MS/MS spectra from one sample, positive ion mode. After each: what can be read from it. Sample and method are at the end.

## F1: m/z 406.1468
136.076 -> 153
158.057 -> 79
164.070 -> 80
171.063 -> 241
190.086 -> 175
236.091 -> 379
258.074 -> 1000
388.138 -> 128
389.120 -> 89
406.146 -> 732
Precursor loses H2O to 388.138. By mass alone: 136.076 C8H10NO+. Often a marker: 136.076 (tyrosine immonium); isomers are possible. tR 4.7 min.

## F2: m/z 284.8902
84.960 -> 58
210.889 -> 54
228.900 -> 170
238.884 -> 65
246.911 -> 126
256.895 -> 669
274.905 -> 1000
Reads as inorganic or metal-containing ion. tR 0.9 min.

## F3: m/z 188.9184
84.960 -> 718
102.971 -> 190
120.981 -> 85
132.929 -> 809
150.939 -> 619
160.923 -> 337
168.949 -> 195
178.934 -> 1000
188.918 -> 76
Reads as inorganic or metal-containing ion. tR 0.9 min.

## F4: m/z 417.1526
95.050 -> 43 (C6H7O+)
109.065 -> 44 (C7H9O+)
161.096 -> 50 (C11H13O+)
325.143 -> 45 (C18H22NaO4+ (loss of C2H4O4))
335.127 -> 47
339.122 -> 48
353.139 -> 49
371.148 -> 50 (C19H24NaO6+ (loss of CH2O2))
399.143 -> 197 (C20H24NaO7+ (loss of H2O))
417.153 -> 1000 (C20H26NaO8+ precursor)
Tentative composition C20H26NaO8+. This scan alone may not settle the call. tR 5.1 min.

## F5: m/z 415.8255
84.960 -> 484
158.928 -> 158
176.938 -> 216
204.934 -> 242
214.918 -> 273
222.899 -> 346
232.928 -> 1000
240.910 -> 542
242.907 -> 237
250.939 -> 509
Reads as inorganic or metal-containing ion. tR 0.8 min.

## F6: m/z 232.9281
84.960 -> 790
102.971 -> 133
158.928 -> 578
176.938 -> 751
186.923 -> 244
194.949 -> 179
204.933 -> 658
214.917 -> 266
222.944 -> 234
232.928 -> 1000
Reads as inorganic or metal-containing ion. tR 0.8 min.

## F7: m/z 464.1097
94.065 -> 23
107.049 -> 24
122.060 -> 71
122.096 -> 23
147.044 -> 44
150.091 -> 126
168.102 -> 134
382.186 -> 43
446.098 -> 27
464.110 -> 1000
By mass alone: 122.096 C8H12N+, 107.049 C7H7O+, 94.065 C6H8N+. Candidate ion formulas, none certain: C21H23NO9P+ (86% of fragment height); C24H22N3O3S2+ (88% of fragment height); C26H19NNaO6+ (83% of fragment height). tR 4.3 min.

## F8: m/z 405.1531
253.122 -> 86 (C17H17O2+ (loss of C4H8O6))
267.137 -> 74
281.117 -> 83 (C18H17O3+ (loss of C3H8O5))
281.154 -> 77 (C19H21O2+ (loss of C2H4O6))
299.128 -> 72 (C18H19O4+ (loss of C3H6O4))
323.129 -> 72 (C20H19O4+ (loss of CH6O4))
341.138 -> 76 (C20H21O5+ (loss of CH2O2 + H2O))
343.152 -> 72
387.143 -> 234
405.154 -> 1000 (C21H25O8+ precursor)
C21H25O8+; most likely C21H24O8 as [M+H]+. No structure assigned. tR 4.6 min.

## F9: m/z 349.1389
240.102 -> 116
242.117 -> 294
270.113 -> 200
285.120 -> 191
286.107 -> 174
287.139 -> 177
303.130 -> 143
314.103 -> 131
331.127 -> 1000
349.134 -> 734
Precursor loses H2O + NH3 to 314.103. tR 4.4 min.

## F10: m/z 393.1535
227.107 -> 119 (C15H15O2+ (loss of C5H10O6))
241.123 -> 155 (C16H17O2+ (loss of C4H8O6))
269.118 -> 134 (C17H17O3+ (loss of C3H8O5))
283.133 -> 121 (C18H19O3+ (loss of C2H6O5))
287.128 -> 135 (C17H19O4+ (loss of C3H6O4))
311.127 -> 116 (C19H19O4+ (loss of CH6O4))
357.135 -> 123 (C20H21O6+ (loss of 2 H2O))
375.106 -> 204
375.146 -> 229 (C20H23O7+ (loss of H2O))
393.156 -> 1000 (C20H25O8+ precursor)
C20H25O8+; most likely C20H24O8 as [M+H]+. No structure assigned. tR 4.2 min.

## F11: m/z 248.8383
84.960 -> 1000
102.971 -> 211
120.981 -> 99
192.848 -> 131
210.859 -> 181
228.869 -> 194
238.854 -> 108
Reads as inorganic or metal-containing ion. tR 0.8 min.

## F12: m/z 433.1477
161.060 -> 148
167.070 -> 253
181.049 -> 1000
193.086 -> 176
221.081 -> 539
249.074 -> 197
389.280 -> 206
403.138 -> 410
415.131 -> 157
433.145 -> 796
Precursor loses CH2O to 403.138. tR 4.6 min.

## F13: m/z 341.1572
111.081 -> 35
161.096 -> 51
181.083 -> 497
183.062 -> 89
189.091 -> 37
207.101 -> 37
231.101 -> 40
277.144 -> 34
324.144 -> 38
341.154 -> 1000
By mass alone: 111.081 C7H11O+. tR 4.1 min.

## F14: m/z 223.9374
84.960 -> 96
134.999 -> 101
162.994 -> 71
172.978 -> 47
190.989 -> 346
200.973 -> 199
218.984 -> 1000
Reads as inorganic or metal-containing ion. This scan alone may not settle the call. tR 0.8 min.

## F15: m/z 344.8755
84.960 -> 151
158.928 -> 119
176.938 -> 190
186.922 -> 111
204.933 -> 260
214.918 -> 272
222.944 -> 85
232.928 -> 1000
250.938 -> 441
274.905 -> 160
Reads as inorganic or metal-containing ion. tR 0.9 min.

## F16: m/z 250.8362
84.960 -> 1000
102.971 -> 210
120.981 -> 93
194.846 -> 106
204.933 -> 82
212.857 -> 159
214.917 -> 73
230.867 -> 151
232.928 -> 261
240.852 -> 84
Reads as inorganic or metal-containing ion. tR 0.8 min.

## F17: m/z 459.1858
125.060 -> 136 (C7H9O2+)
139.039 -> 129 (C7H7O3+)
153.091 -> 126 (C9H13O2+)
165.091 -> 113 (C10H13O2+)
193.086 -> 186 (C11H13O3+)
217.086 -> 121 (C13H13O3+)
263.091 -> 112
323.113 -> 145 (C16H19O7+ (loss of C5H12O4))
341.123 -> 1000 (C16H21O8+ (loss of C5H10O3))
351.108 -> 111
Tentative composition C21H31O11+. tR 4.0 min.

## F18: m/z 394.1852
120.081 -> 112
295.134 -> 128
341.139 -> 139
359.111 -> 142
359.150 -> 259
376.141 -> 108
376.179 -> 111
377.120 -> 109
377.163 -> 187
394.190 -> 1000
Precursor loses H2O + NH3 to 359.150. By mass alone: 120.081 C8H10N+. Often a marker: 120.081 (phenylalanine immonium); isomers are possible. tR 4.8 min.

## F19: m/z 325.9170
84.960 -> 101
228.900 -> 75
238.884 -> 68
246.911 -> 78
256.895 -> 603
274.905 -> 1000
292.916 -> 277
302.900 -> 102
Reads as inorganic or metal-containing ion. tR 0.9 min.

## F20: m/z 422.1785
94.066 -> 52 (C6H8N+)
122.060 -> 776 (C7H8NO+)
150.091 -> 1000 (C9H12NO+)
422.180 -> 264 (C19H29NNaO8+ precursor)
[M+Na]+ of C19H29NO8; a weak lead is Onetine, CC1CC(O)(C(C)O)C(=O)OC2CCN(C)CC=C(COC(=O)C1(C)O)C2=O or something close to it. Another ion of the same compound would help confirm this. tR 3.0 min.

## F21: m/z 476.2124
193.086 -> 134 (C11H13O3+)
235.097 -> 80 (C13H15O4+)
305.103 -> 93
323.112 -> 111
341.123 -> 1000 (C16H21O8+ (loss of C5H13NO3))
351.106 -> 102
363.143 -> 72
405.152 -> 107
423.164 -> 113
459.187 -> 98 (C21H31O11+ (loss of NH3))
Tentative composition C21H34NO11+. tR 4.0 min.

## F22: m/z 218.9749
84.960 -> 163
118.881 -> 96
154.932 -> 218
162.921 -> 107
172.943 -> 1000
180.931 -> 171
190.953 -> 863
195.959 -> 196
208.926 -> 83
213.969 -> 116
Reads as inorganic or metal-containing ion. tR 0.9 min.

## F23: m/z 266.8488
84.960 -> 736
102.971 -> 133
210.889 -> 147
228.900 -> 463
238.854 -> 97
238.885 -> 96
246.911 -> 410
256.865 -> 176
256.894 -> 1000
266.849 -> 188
Reads as inorganic or metal-containing ion. tR 0.8 min.

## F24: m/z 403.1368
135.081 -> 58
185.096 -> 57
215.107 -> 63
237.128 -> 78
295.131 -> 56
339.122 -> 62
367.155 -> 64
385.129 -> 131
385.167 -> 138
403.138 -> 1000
Precursor loses H2O to 385.129, CH2O2 + H2O to 339.122. By mass alone: 135.081 C9H11O+. tR 4.7 min.

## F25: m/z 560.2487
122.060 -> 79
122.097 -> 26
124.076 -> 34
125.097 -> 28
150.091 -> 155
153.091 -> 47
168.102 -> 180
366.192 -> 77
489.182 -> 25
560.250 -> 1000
Candidate ion formulas, none certain: C29H38NO10+ (80% of fragment height). Under C29H38NO10+: main product ions: 366.192 C19H28NO6+, 168.102 C9H14NO2+, 153.091 C9H13O2+, 150.091 C9H12NO+, 125.097 C8H13O+. tR 5.1 min.

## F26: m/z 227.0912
95.050 -> 69 (C6H7O+ (loss of C5H8O4))
123.044 -> 104 (C7H7O2+ (loss of C4H8O3))
140.047 -> 525 (C7H8O3+•)
155.070 -> 851 (C8H11O3+ (loss of C3H4O2))
167.070 -> 41 (C9H11O3+ (loss of C2H4O2))
181.049 -> 1000 (C9H9O4+ (loss of C2H6O))
181.085 -> 40
209.081 -> 273 (C11H13O4+ (loss of H2O))
227.090 -> 166 (C11H15O5+ precursor)
[M+H]+ of C11H14O5; a weak lead is COc1cc(C(=O)CCO)cc(OC)c1O or something close to it. tR 4.2 min.
Candidates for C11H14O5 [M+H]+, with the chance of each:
- 0.40 COc1cc(C(=O)CCO)cc(OC)c1O
- 0.60 other

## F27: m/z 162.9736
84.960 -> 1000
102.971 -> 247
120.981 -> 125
Reads as inorganic or metal-containing ion. tR 0.9 min.

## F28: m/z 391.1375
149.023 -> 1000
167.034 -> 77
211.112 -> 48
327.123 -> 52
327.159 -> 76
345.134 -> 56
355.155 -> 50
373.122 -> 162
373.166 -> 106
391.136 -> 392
Candidate ion formulas, none certain: C20H23O8+ (82% of fragment height). The first would be C20H22O8 as [M+H]+. Under C20H23O8+: assigned ions: 345.134 C19H21O6+, 327.123 C19H19O5+, 211.112 C15H15O+, 167.034 C8H7O4+, 149.023 C8H5O3+. tR 5.1 min.

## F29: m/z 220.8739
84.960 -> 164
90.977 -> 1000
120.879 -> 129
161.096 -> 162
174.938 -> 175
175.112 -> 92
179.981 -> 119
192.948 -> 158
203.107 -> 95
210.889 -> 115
Reads as inorganic or metal-containing ion. This scan alone may not settle the call. tR 0.9 min.

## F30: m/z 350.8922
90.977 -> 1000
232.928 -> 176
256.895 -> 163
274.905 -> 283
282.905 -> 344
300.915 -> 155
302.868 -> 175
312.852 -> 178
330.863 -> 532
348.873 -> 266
Reads as inorganic or metal-containing ion. tR 0.8 min.

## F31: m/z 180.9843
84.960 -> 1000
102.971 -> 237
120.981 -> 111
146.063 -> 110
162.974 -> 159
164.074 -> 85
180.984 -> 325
Reads as inorganic or metal-containing ion. tR 0.9 min.

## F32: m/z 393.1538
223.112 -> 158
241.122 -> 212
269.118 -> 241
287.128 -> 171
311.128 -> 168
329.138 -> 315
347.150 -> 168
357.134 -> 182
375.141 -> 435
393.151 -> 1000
Precursor loses 2 H2O to 357.134, CH2O2 to 347.150, CH2O2 + H2O to 329.138. tR 5.0 min.

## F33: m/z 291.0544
204.022 -> 52 (C9H6N3OS+ (loss of C3H5NO2))
220.017 -> 245 (C9H6N3O2S+ (loss of C3H5NO))
232.017 -> 403 (C10H6N3O2S+ (loss of C2H5NO))
249.044 -> 1000 (C10H9N4O2S+ (loss of C2H2O))
Tentative composition C12H11N4O3S+. tR 4.9 min.

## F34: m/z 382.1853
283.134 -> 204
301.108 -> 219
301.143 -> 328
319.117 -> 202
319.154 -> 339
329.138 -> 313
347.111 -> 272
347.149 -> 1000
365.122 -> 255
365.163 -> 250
Precursor loses H2O + NH3 to 347.149. Candidate ion formulas, none certain: C19H28NO7+ (68% of fragment height). The first would be C19H24O7 as [M+NH4]+. Under C19H28NO7+: fragments: 347.149 C19H23O6+, 329.138 C19H21O5+, 319.154 C18H23O5+, 319.117 C17H19O6+, 301.143 C18H21O4+, 301.108 C17H17O5+, 283.134 C18H19O3+. tR 4.6 min.

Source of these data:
Source given for the study: environmental samples
Mass spectrometer: Q Exactive
Preparation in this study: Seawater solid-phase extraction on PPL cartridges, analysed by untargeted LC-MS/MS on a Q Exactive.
Material: coastal sea water DOM
Extract: PPL solid-phase extraction
Project: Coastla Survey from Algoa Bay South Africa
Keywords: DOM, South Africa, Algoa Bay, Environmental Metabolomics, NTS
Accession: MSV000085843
